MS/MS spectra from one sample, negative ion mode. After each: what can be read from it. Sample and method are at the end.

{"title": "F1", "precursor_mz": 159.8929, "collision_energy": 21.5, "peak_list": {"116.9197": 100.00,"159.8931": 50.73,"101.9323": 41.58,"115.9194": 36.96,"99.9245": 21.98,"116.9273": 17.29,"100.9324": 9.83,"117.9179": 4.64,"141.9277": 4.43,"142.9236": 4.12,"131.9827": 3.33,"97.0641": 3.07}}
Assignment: Reads as inorganic or metal-containing ion. Estimated probability 0.80. The spectrum may be mixed. tR 19 s.

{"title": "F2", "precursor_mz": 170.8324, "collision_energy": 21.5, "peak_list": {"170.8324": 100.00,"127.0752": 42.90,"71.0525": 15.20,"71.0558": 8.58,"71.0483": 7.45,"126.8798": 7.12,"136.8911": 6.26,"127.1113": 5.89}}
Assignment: Reads as inorganic or metal-containing ion. This scan alone may not settle the call. Estimated probability 0.78. The spectrum may be mixed. tR 18 s.

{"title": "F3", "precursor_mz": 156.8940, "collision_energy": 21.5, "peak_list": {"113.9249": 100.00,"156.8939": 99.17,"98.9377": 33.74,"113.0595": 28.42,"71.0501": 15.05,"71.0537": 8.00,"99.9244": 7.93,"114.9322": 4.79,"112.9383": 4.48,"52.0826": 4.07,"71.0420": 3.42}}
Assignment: Reads as inorganic or metal-containing ion. Estimated probability 0.80. The spectrum may be mixed. tR 19 s.

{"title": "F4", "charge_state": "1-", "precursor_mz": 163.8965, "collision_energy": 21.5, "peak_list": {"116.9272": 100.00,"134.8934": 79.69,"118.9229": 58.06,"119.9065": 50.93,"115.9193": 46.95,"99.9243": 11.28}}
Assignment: Reads as inorganic or metal-containing ion. Estimated probability 0.80. tR 17 s.

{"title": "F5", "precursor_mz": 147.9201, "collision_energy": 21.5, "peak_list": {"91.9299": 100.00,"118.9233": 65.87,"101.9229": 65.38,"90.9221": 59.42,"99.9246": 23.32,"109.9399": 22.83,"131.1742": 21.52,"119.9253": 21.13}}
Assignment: Reads as inorganic or metal-containing ion. Estimated probability 0.65. The spectrum may be mixed. tR 21 s.

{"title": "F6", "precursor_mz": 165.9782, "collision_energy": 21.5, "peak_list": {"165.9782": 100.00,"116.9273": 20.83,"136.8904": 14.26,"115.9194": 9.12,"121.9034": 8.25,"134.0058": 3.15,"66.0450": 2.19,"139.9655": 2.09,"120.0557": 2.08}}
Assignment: Reads as inorganic or metal-containing ion. Estimated probability 0.80. tR 18 s.

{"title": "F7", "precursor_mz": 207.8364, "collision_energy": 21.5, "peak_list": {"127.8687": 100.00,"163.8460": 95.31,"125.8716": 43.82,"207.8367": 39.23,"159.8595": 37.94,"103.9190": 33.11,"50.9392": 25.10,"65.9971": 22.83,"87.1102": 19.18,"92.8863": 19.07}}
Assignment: Reads as inorganic or metal-containing ion. Estimated probability 0.80. tR 20 s.

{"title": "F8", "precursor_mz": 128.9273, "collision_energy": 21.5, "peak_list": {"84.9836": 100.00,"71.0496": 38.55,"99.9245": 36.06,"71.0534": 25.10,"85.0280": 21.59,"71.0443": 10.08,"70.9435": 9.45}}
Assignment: Reads as inorganic or metal-containing ion. This scan alone may not settle the call. Estimated probability 0.78. The spectrum may be mixed. tR 22 s.

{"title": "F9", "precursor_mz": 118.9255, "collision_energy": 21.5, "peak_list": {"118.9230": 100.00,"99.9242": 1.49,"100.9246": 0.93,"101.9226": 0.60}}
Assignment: Reads as inorganic or metal-containing ion. Estimated probability 0.80. tR 21 s.

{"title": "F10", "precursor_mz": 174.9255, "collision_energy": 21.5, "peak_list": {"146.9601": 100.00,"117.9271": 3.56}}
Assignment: Reads as inorganic or metal-containing ion. Estimated probability 0.80. The spectrum may be mixed. tR 20 s.

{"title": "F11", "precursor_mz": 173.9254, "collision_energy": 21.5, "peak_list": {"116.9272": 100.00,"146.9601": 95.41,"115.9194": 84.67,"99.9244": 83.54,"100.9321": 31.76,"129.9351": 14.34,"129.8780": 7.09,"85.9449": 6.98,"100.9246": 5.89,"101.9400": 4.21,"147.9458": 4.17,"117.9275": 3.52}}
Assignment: Reads as inorganic or metal-containing ion. Estimated probability 0.80. tR 17 s.

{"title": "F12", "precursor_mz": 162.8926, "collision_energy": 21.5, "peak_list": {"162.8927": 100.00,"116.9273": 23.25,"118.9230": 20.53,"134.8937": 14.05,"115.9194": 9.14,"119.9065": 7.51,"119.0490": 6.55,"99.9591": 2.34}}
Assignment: Reads as inorganic or metal-containing ion. Estimated probability 0.80. tR 17 s.

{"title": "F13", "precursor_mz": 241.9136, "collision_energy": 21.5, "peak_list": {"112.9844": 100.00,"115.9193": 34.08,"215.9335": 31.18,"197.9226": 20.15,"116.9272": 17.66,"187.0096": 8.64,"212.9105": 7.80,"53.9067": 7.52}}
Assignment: Reads as inorganic or metal-containing ion. Estimated probability 0.80. tR 20 s.

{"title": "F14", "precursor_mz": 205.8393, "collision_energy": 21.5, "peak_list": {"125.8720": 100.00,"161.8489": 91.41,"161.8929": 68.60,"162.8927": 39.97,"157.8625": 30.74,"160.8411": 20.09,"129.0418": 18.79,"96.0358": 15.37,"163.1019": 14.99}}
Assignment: Reads as inorganic or metal-containing ion. Estimated probability 0.80. tR 19 s.

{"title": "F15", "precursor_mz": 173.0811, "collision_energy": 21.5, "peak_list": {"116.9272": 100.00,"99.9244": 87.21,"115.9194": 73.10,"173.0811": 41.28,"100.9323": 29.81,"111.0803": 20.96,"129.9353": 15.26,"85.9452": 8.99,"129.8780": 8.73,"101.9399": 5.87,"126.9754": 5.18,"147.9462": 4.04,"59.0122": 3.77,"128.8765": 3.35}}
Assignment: Reads as inorganic or metal-containing ion. Estimated probability 0.80. tR 19 s.

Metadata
Species: Solanum lycopersicum
Acquired on: Thermo Q Exactive Plus Orbitrap
Preparation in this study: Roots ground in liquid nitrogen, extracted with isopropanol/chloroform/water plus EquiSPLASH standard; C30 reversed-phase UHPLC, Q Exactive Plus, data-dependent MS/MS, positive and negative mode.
Sample metadata: strain: Moneymaker; material: roots; method: C30 reversed phase, negative mode; extract: isopropanol/chloroform/methanol lipid extraction; treatment: control (no waterlogging)
Project: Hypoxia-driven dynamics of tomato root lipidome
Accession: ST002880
